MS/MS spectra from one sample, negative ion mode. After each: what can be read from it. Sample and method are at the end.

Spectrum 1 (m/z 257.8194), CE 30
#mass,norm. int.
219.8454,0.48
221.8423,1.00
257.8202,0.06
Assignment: Reads as inorganic or metal-containing ion. This scan alone may not settle the call. (p = 0.78). Elutes at 1.8 min.

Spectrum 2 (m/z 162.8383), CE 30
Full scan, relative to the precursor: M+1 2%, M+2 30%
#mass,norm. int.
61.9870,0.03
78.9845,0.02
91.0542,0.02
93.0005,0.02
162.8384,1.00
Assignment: Reads as inorganic or metal-containing ion. (p = 0.80). Elutes at 1.8 min.

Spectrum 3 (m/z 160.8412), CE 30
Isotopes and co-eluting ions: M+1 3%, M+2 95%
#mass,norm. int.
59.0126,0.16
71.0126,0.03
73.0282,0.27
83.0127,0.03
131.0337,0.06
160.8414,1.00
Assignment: Unknown. Elutes at 1.8 min.

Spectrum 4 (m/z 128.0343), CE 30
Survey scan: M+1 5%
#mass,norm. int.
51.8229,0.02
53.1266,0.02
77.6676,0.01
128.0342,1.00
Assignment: Ion formula C5H6NO3-; adduct and structure open. This scan alone may not settle the call. Elutes at 1.8 min.

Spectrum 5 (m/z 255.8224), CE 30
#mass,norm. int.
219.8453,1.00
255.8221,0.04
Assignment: Reads as inorganic or metal-containing ion. (p = 0.80). Elutes at 1.9 min.

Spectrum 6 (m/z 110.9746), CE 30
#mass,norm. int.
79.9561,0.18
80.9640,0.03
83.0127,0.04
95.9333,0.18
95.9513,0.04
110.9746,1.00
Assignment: Reads as inorganic or metal-containing ion. (p = 0.80) The spectrum may be mixed. Elutes at 1.9 min.

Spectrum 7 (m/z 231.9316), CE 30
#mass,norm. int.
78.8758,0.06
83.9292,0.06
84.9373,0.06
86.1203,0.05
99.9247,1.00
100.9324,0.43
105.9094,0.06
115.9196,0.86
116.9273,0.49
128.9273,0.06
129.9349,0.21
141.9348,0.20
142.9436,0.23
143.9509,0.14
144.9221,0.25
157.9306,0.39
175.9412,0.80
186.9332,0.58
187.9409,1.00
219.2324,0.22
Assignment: Reads as inorganic or metal-containing ion. (p = 0.80). Elutes at 1.9 min.

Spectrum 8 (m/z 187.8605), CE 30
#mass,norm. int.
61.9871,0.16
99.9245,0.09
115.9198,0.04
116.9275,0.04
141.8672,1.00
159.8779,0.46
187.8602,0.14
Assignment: Reads as inorganic or metal-containing ion. (p = 0.80). Elutes at 1.9 min.

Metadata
Organism or sample type: Arabidopsis thaliana
Instrument: Thermo Q Exactive HF hybrid Orbitrap
Preparation in this study: Lyophilized tissue extracted with methanol/MTBE/water; lipids on CSH C18 positive mode, polar metabolites on BEH amide HILIC in positive and negative mode, Thermo Q Exactive HF.
Material: plant tissue
Method: HILIC amide, negative mode
Project: Arabidopsis Nit1 knockout metabolomics
